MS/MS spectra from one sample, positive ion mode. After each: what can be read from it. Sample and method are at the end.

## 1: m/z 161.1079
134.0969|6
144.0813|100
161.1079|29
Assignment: [M+H]+ of C10H12N2; best candidate, uncertain: Tryptamine, NCCc1c[nH]c2ccccc12. (p = 0.69). CE 20.
Annotated peaks: 161.1079: C10H13N2+ (precursor) | 144.0813: C10H10N+ loss of NH3 | 134.0969: C9H12N+ loss of HCN
Candidates for C10H12N2 [M+H]+, with the chance of each: Tryptamine, NCCc1c[nH]c2ccccc12 (0.69) | not listed (0.31)

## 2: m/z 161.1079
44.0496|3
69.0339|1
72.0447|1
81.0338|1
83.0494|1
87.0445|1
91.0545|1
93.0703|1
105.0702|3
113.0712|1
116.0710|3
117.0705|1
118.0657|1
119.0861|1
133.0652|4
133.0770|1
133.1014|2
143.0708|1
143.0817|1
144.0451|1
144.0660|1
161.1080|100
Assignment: Likely formula C10H12N2 ([M+H]+, ion C10H13N2+). CE 20.

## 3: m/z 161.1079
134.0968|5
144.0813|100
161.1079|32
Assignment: [M+H]+ of C10H12N2; best candidate, uncertain: Tryptamine, NCCc1c[nH]c2ccccc12. Class: Indoles and derivatives. (p = 0.69). CE 20.
Annotated peaks: 161.1079: C10H13N2+ (precursor) | 144.0813: C10H10N+ loss of NH3 | 134.0968: C9H12N+ loss of HCN
Candidates for C10H12N2 [M+H]+, with the chance of each: Tryptamine, NCCc1c[nH]c2ccccc12 (0.69) | not listed (0.31)

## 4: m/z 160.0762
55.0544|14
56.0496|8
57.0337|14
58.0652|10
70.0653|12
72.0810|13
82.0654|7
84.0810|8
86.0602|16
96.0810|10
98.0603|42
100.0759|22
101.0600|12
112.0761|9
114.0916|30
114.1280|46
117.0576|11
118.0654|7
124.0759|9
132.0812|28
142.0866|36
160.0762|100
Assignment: Likely formula C10H9NO ([M+H]+, ion C10H10NO+). CE 50.

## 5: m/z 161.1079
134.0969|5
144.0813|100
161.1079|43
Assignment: [M+H]+ of C10H12N2; best candidate, uncertain: Tryptamine, NCCc1c[nH]c2ccccc12. (p = 0.69). CE 20.
Annotated peaks: 161.1079: C10H13N2+ (precursor) | 144.0813: C10H10N+ loss of NH3 | 134.0969: C9H12N+ loss of HCN
Candidates for C10H12N2 [M+H]+, with the chance of each: Tryptamine, NCCc1c[nH]c2ccccc12 (0.69) | not listed (0.31)

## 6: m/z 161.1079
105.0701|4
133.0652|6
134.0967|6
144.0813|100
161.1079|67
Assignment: [M+H]+ of C10H12N2; best candidate, uncertain: Tryptamine, NCCc1c[nH]c2ccccc12. (p = 0.67). CE 20.
Annotated peaks: 161.1079: C10H13N2+ (precursor) | 144.0813: C10H10N+ loss of NH3 | 134.0967: C9H12N+ loss of HCN | 105.0701: C8H9+ loss of C2H4N2
Candidates for C10H12N2 [M+H]+, with the chance of each: Tryptamine, NCCc1c[nH]c2ccccc12 (0.67) | not listed (0.33)

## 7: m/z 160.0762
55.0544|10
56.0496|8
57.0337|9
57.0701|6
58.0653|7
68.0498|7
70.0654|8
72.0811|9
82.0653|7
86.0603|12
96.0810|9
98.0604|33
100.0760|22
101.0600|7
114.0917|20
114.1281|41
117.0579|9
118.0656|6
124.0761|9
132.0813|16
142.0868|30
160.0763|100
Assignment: Likely formula C10H9NO ([M+H]+, ion C10H10NO+). CE 50.

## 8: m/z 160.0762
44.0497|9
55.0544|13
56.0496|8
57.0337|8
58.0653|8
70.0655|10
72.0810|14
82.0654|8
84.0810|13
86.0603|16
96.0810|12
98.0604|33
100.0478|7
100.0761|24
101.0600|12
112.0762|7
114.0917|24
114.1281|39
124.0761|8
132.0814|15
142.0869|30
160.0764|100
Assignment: Likely formula C10H9NO ([M+H]+, ion C10H10NO+). CE 50.

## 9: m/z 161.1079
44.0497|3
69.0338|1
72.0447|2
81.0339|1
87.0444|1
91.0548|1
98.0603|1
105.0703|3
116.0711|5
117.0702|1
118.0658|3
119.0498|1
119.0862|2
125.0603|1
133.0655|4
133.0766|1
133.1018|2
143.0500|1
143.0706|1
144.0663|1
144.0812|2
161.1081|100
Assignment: Likely formula C10H12N2 ([M+H]+, ion C10H13N2+). CE 20.

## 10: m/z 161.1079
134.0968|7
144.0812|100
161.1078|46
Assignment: [M+H]+ of C10H12N2; best candidate, uncertain: Tryptamine, NCCc1c[nH]c2ccccc12. (p = 0.68). CE 20.
Annotated peaks: 161.1078: C10H13N2+ (precursor) | 144.0812: C10H10N+ loss of NH3 | 134.0968: C9H12N+ loss of HCN
Candidates for C10H12N2 [M+H]+, with the chance of each: Tryptamine, NCCc1c[nH]c2ccccc12 (0.68) | not listed (0.32)

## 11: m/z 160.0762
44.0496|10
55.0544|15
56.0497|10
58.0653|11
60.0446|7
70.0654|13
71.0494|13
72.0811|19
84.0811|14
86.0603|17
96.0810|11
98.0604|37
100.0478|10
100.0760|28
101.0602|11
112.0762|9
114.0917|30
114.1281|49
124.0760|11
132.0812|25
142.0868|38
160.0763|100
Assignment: Likely formula C10H9NO ([M+H]+, ion C10H10NO+). CE 50.

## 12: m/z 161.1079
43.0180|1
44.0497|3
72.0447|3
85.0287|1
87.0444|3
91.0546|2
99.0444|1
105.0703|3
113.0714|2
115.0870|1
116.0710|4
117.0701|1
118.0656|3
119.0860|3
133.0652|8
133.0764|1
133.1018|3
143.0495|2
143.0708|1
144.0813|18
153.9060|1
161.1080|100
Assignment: Likely formula C10H12N2 ([M+H]+, ion C10H13N2+). (p = 0.71). CE 20.
Annotated peaks: 161.1080: C10H13N2+ (precursor) | 144.0813: C10H10N+ loss of NH3 | 133.0764: C8H9N2+ loss of C2H4 | 119.0860: C9H11+ loss of CH2N2 | 118.0656: C8H8N+ loss of C2H5N | 117.0701: C9H9+ loss of CH4N2 | 105.0703: C8H9+ loss of C2H4N2 | 91.0546: C7H7+ loss of C3H6N2 | 44.0497: C2H6N+
Candidates for C10H12N2 [M+H]+, with the chance of each: tolazoline, c1ccc(CC2=NCCN2)cc1 (0.07) | cyclodeca-1,3,5,7,9-pentaene-1,6-diamine, Nc1ccccc(N)cccc1 (0.03) | not listed (0.90)

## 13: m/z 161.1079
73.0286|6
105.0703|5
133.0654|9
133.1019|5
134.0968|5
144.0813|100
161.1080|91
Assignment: [M+H]+ of C10H12N2; best candidate, uncertain: Tryptamine, NCCc1c[nH]c2ccccc12. (p = 0.66). CE 20.
Annotated peaks: 161.1080: C10H13N2+ (precursor) | 144.0813: C10H10N+ loss of NH3 | 134.0968: C9H12N+ loss of HCN | 105.0703: C8H9+ loss of C2H4N2
Candidates for C10H12N2 [M+H]+, with the chance of each: Tryptamine, NCCc1c[nH]c2ccccc12 (0.66) | not listed (0.34)

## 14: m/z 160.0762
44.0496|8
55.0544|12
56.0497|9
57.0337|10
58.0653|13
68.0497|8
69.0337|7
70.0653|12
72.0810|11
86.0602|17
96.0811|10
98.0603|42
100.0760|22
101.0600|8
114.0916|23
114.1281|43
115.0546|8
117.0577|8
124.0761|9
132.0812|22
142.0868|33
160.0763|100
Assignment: Likely formula C10H9NO ([M+H]+, ion C10H10NO+). CE 50.

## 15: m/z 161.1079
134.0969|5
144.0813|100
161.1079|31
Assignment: [M+H]+ of C10H12N2; best candidate, uncertain: Tryptamine, NCCc1c[nH]c2ccccc12. Class: Indoles and derivatives. (p = 0.69). CE 20.
Annotated peaks: 161.1079: C10H13N2+ (precursor) | 144.0813: C10H10N+ loss of NH3 | 134.0969: C9H12N+ loss of HCN
Candidates for C10H12N2 [M+H]+, with the chance of each: Tryptamine, NCCc1c[nH]c2ccccc12 (0.69) | not listed (0.31)

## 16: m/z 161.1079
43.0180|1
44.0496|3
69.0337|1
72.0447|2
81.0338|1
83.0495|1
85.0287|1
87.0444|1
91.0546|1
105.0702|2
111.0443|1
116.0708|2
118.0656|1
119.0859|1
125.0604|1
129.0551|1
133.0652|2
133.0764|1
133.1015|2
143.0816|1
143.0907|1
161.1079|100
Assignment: Likely formula C10H12N2 ([M+H]+, ion C10H13N2+). CE 20.

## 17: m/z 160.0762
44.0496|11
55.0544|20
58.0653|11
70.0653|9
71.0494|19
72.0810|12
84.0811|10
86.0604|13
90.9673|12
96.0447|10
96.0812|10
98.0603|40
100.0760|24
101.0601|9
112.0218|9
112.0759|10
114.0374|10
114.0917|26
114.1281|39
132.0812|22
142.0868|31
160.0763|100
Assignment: Likely formula C10H9NO ([M+H]+, ion C10H10NO+). CE 50.

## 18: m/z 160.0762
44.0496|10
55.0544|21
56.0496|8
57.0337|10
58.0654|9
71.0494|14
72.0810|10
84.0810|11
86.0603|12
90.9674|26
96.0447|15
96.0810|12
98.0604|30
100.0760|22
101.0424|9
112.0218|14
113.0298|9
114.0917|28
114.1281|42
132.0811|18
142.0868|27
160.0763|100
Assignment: Likely formula C10H9NO ([M+H]+, ion C10H10NO+). CE 50.

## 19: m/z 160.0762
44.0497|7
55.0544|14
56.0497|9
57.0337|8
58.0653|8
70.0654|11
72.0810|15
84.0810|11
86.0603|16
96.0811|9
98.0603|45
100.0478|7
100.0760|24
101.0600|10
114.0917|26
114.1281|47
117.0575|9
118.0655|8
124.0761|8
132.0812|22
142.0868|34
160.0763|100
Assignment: Likely formula C10H9NO ([M+H]+, ion C10H10NO+). CE 50.

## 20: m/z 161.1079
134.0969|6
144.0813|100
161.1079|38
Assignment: [M+H]+ of C10H12N2; best candidate, uncertain: Tryptamine, NCCc1c[nH]c2ccccc12. Class: Indoles and derivatives. (p = 0.69). CE 20.
Annotated peaks: 161.1079: C10H13N2+ (precursor) | 144.0813: C10H10N+ loss of NH3 | 134.0969: C9H12N+ loss of HCN
Candidates for C10H12N2 [M+H]+, with the chance of each: Tryptamine, NCCc1c[nH]c2ccccc12 (0.69) | not listed (0.31)

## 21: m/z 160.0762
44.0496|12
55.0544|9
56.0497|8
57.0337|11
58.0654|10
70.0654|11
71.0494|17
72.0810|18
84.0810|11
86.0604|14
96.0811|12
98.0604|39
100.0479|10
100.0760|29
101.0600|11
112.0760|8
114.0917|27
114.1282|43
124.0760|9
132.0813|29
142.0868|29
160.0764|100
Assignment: Likely formula C10H9NO ([M+H]+, ion C10H10NO+). CE 50.

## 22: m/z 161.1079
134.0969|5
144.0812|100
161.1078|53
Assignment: [M+H]+ of C10H12N2; best candidate, uncertain: Tryptamine, NCCc1c[nH]c2ccccc12. (p = 0.68). CE 20.
Annotated peaks: 161.1078: C10H13N2+ (precursor) | 144.0812: C10H10N+ loss of NH3 | 134.0969: C9H12N+ loss of HCN
Candidates for C10H12N2 [M+H]+, with the chance of each: Tryptamine, NCCc1c[nH]c2ccccc12 (0.68) | not listed (0.32)

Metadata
Instrument: Thermo Orbitrap Exploris 480
Study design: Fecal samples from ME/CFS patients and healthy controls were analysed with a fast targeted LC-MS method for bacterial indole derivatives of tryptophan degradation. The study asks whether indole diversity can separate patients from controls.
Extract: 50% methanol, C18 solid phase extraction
Clinical group: ME/CFS patient
Material: feces
This injection: sample source: Fecal sample; chromatography: Reversed phase; CORTECS UPLC T3 (50 x 2.1mm, 1.6um)
Data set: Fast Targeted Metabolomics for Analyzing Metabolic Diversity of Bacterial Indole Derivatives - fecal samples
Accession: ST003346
